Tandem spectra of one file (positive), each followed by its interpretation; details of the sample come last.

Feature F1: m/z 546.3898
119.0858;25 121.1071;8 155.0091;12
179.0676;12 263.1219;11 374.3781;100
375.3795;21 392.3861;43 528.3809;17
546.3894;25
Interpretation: Precursor loses H2O to 528.3809. Low-mass fragments fit 119.0858 C9H11+. It comes off at 516 s.

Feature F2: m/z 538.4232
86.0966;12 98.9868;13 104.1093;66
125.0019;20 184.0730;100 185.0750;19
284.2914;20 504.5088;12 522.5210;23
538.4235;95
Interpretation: Likely formula C28H60NO6P ([M+H]+, ion C28H61NO6P+). Likely class: Glycerophospholipids. It comes off at 502 s.
Annotated peaks: 86.0966 = C5H12N+; 538.4235 = precursor

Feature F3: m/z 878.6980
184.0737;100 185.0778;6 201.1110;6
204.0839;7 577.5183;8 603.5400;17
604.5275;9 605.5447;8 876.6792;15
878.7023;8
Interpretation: Likely formula C52H96NO7P ([M+H]+, ion C52H97NO7P+). It comes off at 493 s.
Annotated peaks: 577.5183 = C37H69O4+; 878.7023 = precursor

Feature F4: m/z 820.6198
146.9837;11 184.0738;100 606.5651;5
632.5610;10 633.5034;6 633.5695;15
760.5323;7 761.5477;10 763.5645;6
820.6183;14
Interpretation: Probably PC O-40:6, C48H86NO7P, as [M+H]+. It comes off at 514 s.
Annotated peaks: 146.9837 = C4H4O4P+; 632.5610 = C40H74NO4+; 633.5034 = C39H70O4P+; 761.5477 = C45H78O7P+ (loss of C3H9N); 763.5645 = C45H80O7P+ (loss of C3H7N); 820.6183 = precursor

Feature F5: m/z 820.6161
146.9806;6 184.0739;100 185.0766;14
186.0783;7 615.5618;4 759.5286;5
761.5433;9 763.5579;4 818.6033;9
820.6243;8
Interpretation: Probably PC O-40:6, C48H86NO7P, as [M+H]+. This scan alone may not settle the call. It comes off at 526 s.

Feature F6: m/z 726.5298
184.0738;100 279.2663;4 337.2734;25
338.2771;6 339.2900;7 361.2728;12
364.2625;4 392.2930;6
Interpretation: Ion formula probably C41H75NO7P+. What was isolated is the M+2 isotope of that ion. It comes off at 527 s.

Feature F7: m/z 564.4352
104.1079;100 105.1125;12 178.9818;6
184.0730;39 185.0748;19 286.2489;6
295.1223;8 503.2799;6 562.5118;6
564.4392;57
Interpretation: Tentatively the lipid LPC O-22:1 (C30H62NO6P, [M+H]+). This scan alone may not settle the call. It comes off at 506 s.
Annotated peaks: 104.1079 = C5H14NO+; 564.4392 = precursor

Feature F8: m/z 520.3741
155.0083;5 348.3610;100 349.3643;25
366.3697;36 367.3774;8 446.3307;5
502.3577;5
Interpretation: Ion formula probably C27H55NO6P+. This scan alone may not settle the call. It comes off at 505 s.

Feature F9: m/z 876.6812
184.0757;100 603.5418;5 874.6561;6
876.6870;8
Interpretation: Probably PC O-44:6, C52H94NO7P, as [M+H]+. It comes off at 510 s.

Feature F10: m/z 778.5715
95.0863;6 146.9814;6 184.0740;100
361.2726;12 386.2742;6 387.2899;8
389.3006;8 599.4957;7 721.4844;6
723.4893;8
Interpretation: Likely formula C45H80NO7P ([M+H]+, ion C45H81NO7P+). Likely class: Glycerophospholipids. This scan alone may not settle the call. It comes off at 492 s.
Annotated peaks: 95.0863 = C7H11+; 361.2726 = C23H37O3+; 387.2899 = C25H39O3+

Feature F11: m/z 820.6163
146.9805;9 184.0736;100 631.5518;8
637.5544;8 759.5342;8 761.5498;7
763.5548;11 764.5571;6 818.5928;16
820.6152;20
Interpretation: Tentatively the lipid PC O-40:6 (C48H86NO7P, [M+H]+). It comes off at 512 s.
Annotated peaks: 761.5498 = C45H78O7P+ (loss of C3H9N); 763.5548 = C44H78NO7P+•; 764.5571 = C44H79NO7P+ (loss of C4H8); 820.6152 = precursor

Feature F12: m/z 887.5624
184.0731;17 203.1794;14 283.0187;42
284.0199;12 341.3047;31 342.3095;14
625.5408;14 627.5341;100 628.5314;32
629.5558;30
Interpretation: Likely formula C47H83O13P ([M+H]+, ion C47H84O13P+). Likely class: Glycerophospholipids. It comes off at 495 s.
Annotated peaks: 203.1794 = C15H23+; 341.3047 = C21H41O3+; 625.5408 = C38H73O6+; 627.5341 = C41H71O4+

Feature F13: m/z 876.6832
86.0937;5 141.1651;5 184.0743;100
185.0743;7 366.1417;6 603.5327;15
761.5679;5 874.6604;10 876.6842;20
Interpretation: Probably PC O-44:6, C52H94NO7P, as [M+H]+. It comes off at 511 s.
Annotated peaks: 603.5327 = C39H71O4+; 876.6842 = precursor

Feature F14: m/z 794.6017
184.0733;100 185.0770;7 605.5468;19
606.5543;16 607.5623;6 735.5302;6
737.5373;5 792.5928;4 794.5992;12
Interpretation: Tentatively the lipid PC O-38:5 (C46H84NO7P, [M+H]+). This scan alone may not settle the call. It comes off at 539 s.
Annotated peaks: 735.5302 = C43H76O7P+ (loss of C3H9N)

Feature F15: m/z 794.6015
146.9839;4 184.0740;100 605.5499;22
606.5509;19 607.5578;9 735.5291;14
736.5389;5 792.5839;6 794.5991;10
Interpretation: Tentatively the lipid PC O-38:5 (C46H84NO7P, [M+H]+). This scan alone may not settle the call. It comes off at 538 s.
Annotated peaks: 146.9839 = C4H4O4P+; 605.5499 = C39H73O4+; 794.5991 = precursor

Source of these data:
Sample origin: Homo sapiens
MS platform: maXis
Extract: ethyl acetate and methanol
Material: sputum
Method: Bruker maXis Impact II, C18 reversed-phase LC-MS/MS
Clinical group: cystic fibrosis
Data set: Longitudinal CF Sputum Samples
Accession: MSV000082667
